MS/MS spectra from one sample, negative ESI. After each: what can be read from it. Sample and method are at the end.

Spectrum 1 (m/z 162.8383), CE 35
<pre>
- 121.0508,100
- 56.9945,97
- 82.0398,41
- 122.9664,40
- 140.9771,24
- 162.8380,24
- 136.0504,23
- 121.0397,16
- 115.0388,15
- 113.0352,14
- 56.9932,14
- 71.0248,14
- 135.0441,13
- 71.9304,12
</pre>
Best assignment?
No confident match or formula. RT = 589 s

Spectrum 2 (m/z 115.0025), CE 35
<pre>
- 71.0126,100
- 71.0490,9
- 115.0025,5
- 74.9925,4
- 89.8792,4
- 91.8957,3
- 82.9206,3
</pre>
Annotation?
Losses from the precursor: CO2 to 71.0126. RT = 584 s

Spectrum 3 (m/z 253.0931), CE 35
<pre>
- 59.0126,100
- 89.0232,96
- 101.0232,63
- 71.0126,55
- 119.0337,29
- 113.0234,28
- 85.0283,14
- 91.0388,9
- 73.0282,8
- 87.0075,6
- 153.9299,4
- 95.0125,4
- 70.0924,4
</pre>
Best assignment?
Unassigned. RT = 588 s

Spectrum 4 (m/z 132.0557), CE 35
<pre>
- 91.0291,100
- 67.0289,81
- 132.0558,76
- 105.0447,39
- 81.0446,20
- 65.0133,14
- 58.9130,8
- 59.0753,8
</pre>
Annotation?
Formula candidates: C7H6N3- 0.89. The first would be C7H7N3 as [M-H]-. If C7H6N3-: peaks explained: 105.0447 C6H5N2-, 91.0291 C5H3N2-, 67.0289 C3H3N2-, 65.0133 C3HN2-. Losses from the precursor: HCN to 105.0447. RT = 589 s

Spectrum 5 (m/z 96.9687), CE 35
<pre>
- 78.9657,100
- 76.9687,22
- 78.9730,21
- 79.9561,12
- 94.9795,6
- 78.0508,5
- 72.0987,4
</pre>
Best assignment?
Likely inorganic or metal-containing ion. Estimated probability 0.80. RT = 587 s

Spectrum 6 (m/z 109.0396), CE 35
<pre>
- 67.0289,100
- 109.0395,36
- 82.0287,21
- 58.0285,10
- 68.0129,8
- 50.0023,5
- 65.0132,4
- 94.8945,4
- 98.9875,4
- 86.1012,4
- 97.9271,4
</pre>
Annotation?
Losses from the precursor: HCN to 82.0287, C2H2O to 67.0289. RT = 584 s

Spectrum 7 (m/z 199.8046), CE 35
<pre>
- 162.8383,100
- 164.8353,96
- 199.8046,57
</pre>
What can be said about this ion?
Likely inorganic or metal-containing ion. Estimated probability 0.65. RT = 568 s

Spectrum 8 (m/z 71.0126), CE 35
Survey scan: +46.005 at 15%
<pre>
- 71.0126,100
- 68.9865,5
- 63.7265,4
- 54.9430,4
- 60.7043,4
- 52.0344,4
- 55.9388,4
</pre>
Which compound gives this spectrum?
Likely inorganic or metal-containing ion. Estimated probability 0.65. RT = 591 s

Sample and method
Instrument: Thermo Scientific Q Exactive
Run type: pooled QC
This injection: has internal standards: FALSE; material: Suspended Marine Particulate Matter; Pooled; dilution factor: 1; ms instrument: QE HF Orbitrap
Title: Glycine betaine uptake and metabolism in marine microbial communities
Repository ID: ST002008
